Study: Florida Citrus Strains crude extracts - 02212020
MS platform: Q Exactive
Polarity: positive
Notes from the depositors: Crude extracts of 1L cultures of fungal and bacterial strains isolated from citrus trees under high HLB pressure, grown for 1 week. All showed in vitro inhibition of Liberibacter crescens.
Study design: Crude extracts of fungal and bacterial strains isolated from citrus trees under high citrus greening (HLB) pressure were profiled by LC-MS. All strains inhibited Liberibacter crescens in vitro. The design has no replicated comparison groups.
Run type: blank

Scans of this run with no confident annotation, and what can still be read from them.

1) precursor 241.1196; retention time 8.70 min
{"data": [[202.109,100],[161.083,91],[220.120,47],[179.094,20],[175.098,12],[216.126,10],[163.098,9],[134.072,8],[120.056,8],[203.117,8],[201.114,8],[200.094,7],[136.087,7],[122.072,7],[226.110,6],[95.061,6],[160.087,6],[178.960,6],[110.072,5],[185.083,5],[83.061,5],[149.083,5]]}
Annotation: By mass alone: 163.098 C7H15O4+, 161.083 C8H9N4+, 160.087 C9H10N3+, 136.087 C7H10N3+, 134.072 C7H8N3+, 122.072 C6H8N3+, 120.056 C6H6N3+, 110.072 C5H8N3+, 95.061 C5H7N2+.

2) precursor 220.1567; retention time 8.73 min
{"data": [[220.157,100,"C11H18N5+ precursor"],[179.093,54],[137.083,39,"C6H9N4+ loss of C5H9N"],[203.130,39,"C11H15N4+ loss of NH3"],[162.103,35,"C9H12N3+ loss of C2H6N2"],[177.114,33],[136.087,31,"C7H10N3+ loss of C4H8N2"],[112.088,26,"C5H10N3+"],[109.077,26,"C6H9N2+"],[97.077,25,"C5H9N2+"],[179.129,22],[110.072,20,"C5H8N3+"],[124.088,20,"C6H10N3+ loss of C5H8N2"],[138.103,18,"C7H12N3+ loss of C4H6N2"],[111.092,17,"C6H11N2+"],[123.092,17,"C7H11N2+ loss of C4H7N3"],[150.103,17,"C8H12N3+ loss of C3H6N2"],[95.061,17,"C5H7N2+"],[161.083,16,"C8H9N4+ loss of C3H9N"],[151.099,15,"C7H11N4+ loss of C4H7N"],[178.109,15],[137.108,14,"C8H13N2+ loss of C3H5N3"]]}
Annotation: Best ion formula, uncertain: C11H18N5+. Estimated probability 0.52.

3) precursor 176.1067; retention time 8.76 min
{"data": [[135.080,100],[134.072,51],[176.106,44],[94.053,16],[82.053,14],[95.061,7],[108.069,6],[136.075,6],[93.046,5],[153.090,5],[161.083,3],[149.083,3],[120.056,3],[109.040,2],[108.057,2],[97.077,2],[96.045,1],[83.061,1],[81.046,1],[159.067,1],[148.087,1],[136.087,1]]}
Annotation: By mass alone: 134.072 C7H8N3+.

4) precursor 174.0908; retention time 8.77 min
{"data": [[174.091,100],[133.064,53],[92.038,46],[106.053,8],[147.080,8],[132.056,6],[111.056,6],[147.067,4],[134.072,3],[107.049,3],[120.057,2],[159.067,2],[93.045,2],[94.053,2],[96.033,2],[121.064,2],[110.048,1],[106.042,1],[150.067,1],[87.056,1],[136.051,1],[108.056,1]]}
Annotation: Losses from the precursor: HCN to 147.080. By mass alone: 147.067 C7H7N4+, 134.072 C7H8N3+, 132.056 C7H6N3+.

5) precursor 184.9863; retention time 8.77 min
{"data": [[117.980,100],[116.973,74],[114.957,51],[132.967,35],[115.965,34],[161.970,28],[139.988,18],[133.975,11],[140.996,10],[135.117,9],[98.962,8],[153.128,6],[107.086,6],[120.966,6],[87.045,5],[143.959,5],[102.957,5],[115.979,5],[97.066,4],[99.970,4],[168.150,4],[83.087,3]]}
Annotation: Likely inorganic or metal-containing ion. Estimated probability 0.80.

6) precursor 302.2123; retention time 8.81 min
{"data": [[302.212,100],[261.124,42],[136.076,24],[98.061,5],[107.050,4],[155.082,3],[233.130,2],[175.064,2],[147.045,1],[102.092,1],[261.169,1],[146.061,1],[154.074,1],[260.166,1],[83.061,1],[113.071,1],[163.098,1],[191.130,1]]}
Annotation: By mass alone: 136.076 C8H10NO+, 107.050 C7H7O+, 98.061 C5H8NO+. Commonly read as 136.076 (tyrosine immonium), though other structures fit.

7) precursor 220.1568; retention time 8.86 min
{"data": [[220.157,100,"C11H18N5+ precursor"],[203.130,49,"C11H15N4+ loss of NH3"],[179.094,41],[162.103,38,"C9H12N3+ loss of C2H6N2"],[137.083,37,"C6H9N4+ loss of C5H9N"],[177.114,34],[136.087,32,"C7H10N3+ loss of C4H8N2"],[112.088,26,"C5H10N3+"],[109.077,26,"C6H9N2+"],[138.103,26,"C7H12N3+ loss of C4H6N2"],[179.129,26],[124.088,24,"C6H10N3+ loss of C5H8N2"],[97.077,24,"C5H9N2+"],[110.072,23,"C5H8N3+"],[111.092,21,"C6H11N2+"],[178.110,20,"C8H12N5+ loss of C3H6"],[95.061,19,"C5H7N2+"],[161.083,19,"C8H9N4+ loss of C3H9N"],[163.098,14,"C8H11N4+ loss of C3H7N"],[126.103,14,"C6H12N3+ loss of C5H6N2"],[123.092,14,"C7H11N2+ loss of C4H7N3"],[82.066,13,"C5H8N+"]]}
Annotation: Best ion formula, uncertain: C11H18N5+. Estimated probability 0.52.

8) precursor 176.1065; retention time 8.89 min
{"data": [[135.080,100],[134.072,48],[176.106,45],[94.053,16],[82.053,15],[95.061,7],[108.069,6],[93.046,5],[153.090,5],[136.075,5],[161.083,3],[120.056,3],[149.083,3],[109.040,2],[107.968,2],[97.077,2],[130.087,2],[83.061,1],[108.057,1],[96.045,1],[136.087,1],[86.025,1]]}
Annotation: By mass alone: 134.072 C7H8N3+.

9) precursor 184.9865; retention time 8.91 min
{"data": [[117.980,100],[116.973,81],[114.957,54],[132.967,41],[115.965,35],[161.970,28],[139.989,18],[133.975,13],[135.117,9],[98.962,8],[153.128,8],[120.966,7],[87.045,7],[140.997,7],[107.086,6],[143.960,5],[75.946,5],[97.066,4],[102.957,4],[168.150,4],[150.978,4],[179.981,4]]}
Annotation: Likely inorganic or metal-containing ion. Estimated probability 0.80.

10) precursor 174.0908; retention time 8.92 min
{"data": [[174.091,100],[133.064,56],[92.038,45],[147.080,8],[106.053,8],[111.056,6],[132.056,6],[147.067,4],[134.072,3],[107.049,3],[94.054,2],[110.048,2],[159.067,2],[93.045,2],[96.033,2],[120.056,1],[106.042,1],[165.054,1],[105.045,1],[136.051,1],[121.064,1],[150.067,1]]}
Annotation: Losses from the precursor: HCN to 147.080. By mass alone: 147.067 C7H7N4+, 134.072 C7H8N3+, 132.056 C7H6N3+.

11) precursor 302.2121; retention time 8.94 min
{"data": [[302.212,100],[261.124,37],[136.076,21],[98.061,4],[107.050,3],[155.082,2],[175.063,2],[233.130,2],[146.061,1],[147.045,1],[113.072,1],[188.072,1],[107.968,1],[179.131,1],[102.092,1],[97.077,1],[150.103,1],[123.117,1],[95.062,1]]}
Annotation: By mass alone: 136.076 C8H10NO+, 107.050 C7H7O+, 98.061 C5H8NO+. Commonly read as 136.076 (tyrosine immonium), though other structures fit.

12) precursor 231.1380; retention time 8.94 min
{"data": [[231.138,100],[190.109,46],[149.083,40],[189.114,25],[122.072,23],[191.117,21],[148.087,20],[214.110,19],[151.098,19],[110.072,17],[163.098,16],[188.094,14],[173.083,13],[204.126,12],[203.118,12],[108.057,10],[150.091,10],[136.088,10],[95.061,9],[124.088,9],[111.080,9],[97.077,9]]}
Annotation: By mass alone: 124.088 C6H10N3+, 122.072 C6H8N3+, 110.072 C5H8N3+, 108.057 C5H6N3+, 97.077 C5H9N2+, 95.061 C5H7N2+. Commonly read as 110.072 (histidine immonium), though other structures fit.

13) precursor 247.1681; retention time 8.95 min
{"data": [[124.088,100,"C6H10N3+"],[247.168,20,"C12H19N6+ precursor"],[205.122,10,"C9H13N6+ loss of C3H6"],[189.114,8,"C10H13N4+ loss of C2H6N2"],[181.098,7],[230.141,7,"C12H16N5+ loss of NH3"],[112.087,7,"C5H10N3+"],[136.088,7,"C7H10N3+"],[148.088,6,"C8H10N3+ loss of C4H9N3"],[138.103,6,"C7H12N3+"],[109.077,5,"C6H9N2+"],[206.141,5,"C10H16N5+ loss of C2H3N"],[204.126,5,"C10H14N5+ loss of C2H5N"],[97.077,5,"C5H9N2+"],[163.099,5,"C8H11N4+ loss of C4H8N2"],[150.104,5,"C8H12N3+ loss of C4H7N3"],[165.114,4,"C8H13N4+ loss of C4H6N2"],[110.072,4],[111.093,4],[123.092,4],[164.120,4],[83.062,4]]}
Annotation: Best ion formula, uncertain: C12H19N6+. Another ion of the same compound would help confirm this. Estimated probability 0.89.

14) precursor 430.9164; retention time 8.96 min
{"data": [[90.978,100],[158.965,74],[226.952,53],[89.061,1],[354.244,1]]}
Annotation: Likely salt cluster ion: C6H6O12Na7+. Estimated probability 0.84.

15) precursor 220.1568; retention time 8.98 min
{"data": [[220.157,100,"C11H18N5+ precursor"],[179.094,50],[162.103,40,"C9H12N3+ loss of C2H6N2"],[137.083,38,"C6H9N4+ loss of C5H9N"],[203.130,38,"C11H15N4+ loss of NH3"],[177.114,32],[111.092,28,"C6H11N2+"],[136.088,28,"C7H10N3+ loss of C4H8N2"],[109.077,26,"C6H9N2+"],[179.129,26,"C9H15N4+ loss of C2H3N"],[112.088,25,"C5H10N3+"],[97.077,22,"C5H9N2+"],[124.088,20,"C6H10N3+ loss of C5H8N2"],[178.110,20,"C8H12N5+ loss of C3H6"],[138.103,19,"C7H12N3+ loss of C4H6N2"],[161.083,18,"C8H9N4+ loss of C3H9N"],[95.061,18,"C5H7N2+"],[110.072,16,"C5H8N3+"],[137.108,14,"C8H13N2+ loss of C3H5N3"],[123.092,12,"C7H11N2+ loss of C4H7N3"],[178.135,11,"C10H16N3+ loss of CH2N2"],[150.103,10,"C8H12N3+ loss of C3H6N2"]]}
Annotation: Best ion formula, uncertain: C11H18N5+. Estimated probability 0.52.

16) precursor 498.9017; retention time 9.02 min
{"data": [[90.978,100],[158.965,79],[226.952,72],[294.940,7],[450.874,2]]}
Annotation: Likely salt cluster ion: C7H3O10F6Na6+. Estimated probability 0.96.

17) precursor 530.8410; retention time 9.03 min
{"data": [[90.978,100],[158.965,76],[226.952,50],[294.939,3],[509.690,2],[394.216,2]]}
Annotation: Likely salt cluster ion: C5H9O12Cl2Na7K+. Estimated probability 0.85.

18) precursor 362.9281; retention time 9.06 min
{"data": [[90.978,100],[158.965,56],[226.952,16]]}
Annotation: Likely salt cluster ion: C5H5O10Na6+. Estimated probability 0.94.

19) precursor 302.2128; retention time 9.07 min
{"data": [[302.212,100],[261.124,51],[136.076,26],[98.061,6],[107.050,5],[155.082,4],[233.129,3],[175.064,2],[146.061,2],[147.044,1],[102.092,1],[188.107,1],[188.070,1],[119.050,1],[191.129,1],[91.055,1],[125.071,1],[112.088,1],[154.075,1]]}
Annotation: By mass alone: 136.076 C8H10NO+, 107.050 C7H7O+, 98.061 C5H8NO+. Commonly read as 136.076 (tyrosine immonium), though other structures fit.

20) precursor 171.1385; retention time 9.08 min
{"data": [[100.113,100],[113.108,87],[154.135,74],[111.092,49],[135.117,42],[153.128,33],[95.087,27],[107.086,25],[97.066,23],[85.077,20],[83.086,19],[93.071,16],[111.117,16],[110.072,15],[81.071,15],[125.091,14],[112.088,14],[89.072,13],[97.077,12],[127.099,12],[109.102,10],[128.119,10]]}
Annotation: Ion C10H19O2+, likely [M+H]+ of C10H18O2; structure open.

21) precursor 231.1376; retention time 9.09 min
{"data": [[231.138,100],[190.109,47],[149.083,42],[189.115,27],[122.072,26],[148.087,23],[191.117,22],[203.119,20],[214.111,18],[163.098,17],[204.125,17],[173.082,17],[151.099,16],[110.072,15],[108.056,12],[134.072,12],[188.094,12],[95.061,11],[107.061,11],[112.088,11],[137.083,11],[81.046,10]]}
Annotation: Losses from the precursor: NH3 to 214.111. By mass alone: 151.099 C7H11N4+, 149.083 C7H9N4+, 148.087 C8H10N3+, 137.083 C6H9N4+, 134.072 C7H8N3+, 122.072 C6H8N3+, 112.088 C5H10N3+, 110.072 C5H8N3+, 108.056 C5H6N3+, 95.061 C5H7N2+, 81.046 C4H5N2+. Commonly read as 110.072 (histidine immonium), though other structures fit.

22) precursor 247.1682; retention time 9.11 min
{"data": [[124.088,100,"C6H10N3+"],[247.168,16,"C12H19N6+ precursor"],[205.121,10,"C9H13N6+ loss of C3H6"],[189.114,7,"C10H13N4+ loss of C2H6N2"],[165.114,7,"C8H13N4+ loss of C4H6N2"],[181.098,7],[230.141,6,"C12H16N5+ loss of NH3"],[206.141,5,"C10H16N5+ loss of C2H3N"],[136.088,5,"C7H10N3+"],[150.103,5,"C8H12N3+ loss of C4H7N3"],[112.088,5,"C5H10N3+"],[97.077,5,"C5H9N2+"],[148.088,5,"C8H10N3+ loss of C4H9N3"],[111.092,4,"C6H11N2+"],[163.098,4,"C8H11N4+ loss of C4H8N2"],[204.125,4,"C10H14N5+ loss of C2H5N"],[122.072,4,"C6H8N3+"],[138.103,4],[164.119,3],[110.072,3],[151.099,3],[177.115,3]]}
Annotation: Best ion formula, uncertain: C12H19N6+. Another ion of the same compound would help confirm this. Estimated probability 0.86.
